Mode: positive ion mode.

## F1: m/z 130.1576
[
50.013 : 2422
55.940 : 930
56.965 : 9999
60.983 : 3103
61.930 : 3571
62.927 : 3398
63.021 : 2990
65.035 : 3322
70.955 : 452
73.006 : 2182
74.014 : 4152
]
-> Ion formula probably C8H20N+. A better scan would help confirm this. Some main peaks are unassigned, so the spectrum may be mixed. RT 0.4 min.

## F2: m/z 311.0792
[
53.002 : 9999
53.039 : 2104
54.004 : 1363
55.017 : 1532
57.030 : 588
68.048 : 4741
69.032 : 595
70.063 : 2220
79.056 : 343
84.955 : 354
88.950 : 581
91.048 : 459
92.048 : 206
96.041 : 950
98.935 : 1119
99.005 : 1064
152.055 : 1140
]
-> By mass alone: 55.017 C3H3O+, 53.039 C4H5+. Formula: undetermined. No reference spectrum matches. RT 0.9 min.

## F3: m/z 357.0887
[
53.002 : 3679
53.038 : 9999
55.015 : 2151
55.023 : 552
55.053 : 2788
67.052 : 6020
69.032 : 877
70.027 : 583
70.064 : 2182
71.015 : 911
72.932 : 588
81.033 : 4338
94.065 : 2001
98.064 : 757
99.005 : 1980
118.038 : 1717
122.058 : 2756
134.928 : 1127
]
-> By mass alone: 94.065 C6H8N+, 70.064 C4H8N+, 70.027 C3H4NO+, 55.053 C4H7+. Possible markers: 70.064 (proline immonium). Formula candidates: C12H18N2NaO9+ (score 0.35, explains 83%). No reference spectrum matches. RT 0.9 min.

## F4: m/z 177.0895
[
51.022 : 9999 "C4H3+"
52.026 : 1772
53.038 : 2610 "C4H5+"
60.987 : 1080
62.018 : 696
65.038 : 8080 "C5H5+"
72.936 : 576
74.014 : 894
77.037 : 7221 "C6H5+"
78.045 : 1001
89.037 : 3569 "C7H5+ (loss of C4H8O2)"
91.052 : 2085
102.048 : 852
115.052 : 4040 "C9H7+ (loss of C2H6O2)"
119.061 : 480
]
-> Likely formula C11H12O2 ([M+H]+, ion C11H13O2+). Confidence 0.88. RT 1.1 min.

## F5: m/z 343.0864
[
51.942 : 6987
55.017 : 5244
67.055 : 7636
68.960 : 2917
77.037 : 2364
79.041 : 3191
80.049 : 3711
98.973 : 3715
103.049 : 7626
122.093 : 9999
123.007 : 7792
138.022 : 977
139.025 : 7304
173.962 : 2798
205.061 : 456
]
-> By mass alone: 67.055 C5H7+, 55.017 C3H3O+. Formula: undetermined. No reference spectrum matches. RT 1.2 min.

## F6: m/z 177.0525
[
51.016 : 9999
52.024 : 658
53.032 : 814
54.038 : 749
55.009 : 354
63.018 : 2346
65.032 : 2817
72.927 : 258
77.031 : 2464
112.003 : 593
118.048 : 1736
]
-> Ion formula probably C10H9O3+. A better scan would help confirm this. Some main peaks are unassigned, so the spectrum may be mixed. RT 1.4 min.

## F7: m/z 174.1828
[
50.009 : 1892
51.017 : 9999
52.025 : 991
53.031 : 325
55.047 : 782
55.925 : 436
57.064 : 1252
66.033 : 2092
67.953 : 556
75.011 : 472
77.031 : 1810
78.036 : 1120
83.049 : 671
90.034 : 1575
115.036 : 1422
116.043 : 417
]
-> Ion formula probably C10H24NO+. A better scan would help confirm this. Some main peaks are unassigned, so the spectrum may be mixed. RT 1.4 min.

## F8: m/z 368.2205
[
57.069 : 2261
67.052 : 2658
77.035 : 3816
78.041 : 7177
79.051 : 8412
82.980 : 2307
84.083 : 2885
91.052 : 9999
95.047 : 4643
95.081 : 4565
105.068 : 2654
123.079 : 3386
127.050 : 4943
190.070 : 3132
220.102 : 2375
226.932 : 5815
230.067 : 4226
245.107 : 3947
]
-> Ion formula probably C23H30NO3+. Some main peaks are unassigned, so the spectrum may be mixed. RT 1.6 min.

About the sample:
Sample origin: Antarctic bacteria
MS platform: Agilent QTOF
Preparation in this study: In situ ethyl acetate extraction of 7-day cultures at 15 °C, dried, resuspended in methanol; 1 µL on Zorbax C8 RRHD column, water/acetonitrile gradient, Agilent QTOF MS/MS at 20 eV.
Study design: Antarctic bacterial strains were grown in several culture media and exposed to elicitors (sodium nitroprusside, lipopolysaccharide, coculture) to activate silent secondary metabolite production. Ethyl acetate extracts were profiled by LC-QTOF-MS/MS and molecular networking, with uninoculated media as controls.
Medium: ES
Project: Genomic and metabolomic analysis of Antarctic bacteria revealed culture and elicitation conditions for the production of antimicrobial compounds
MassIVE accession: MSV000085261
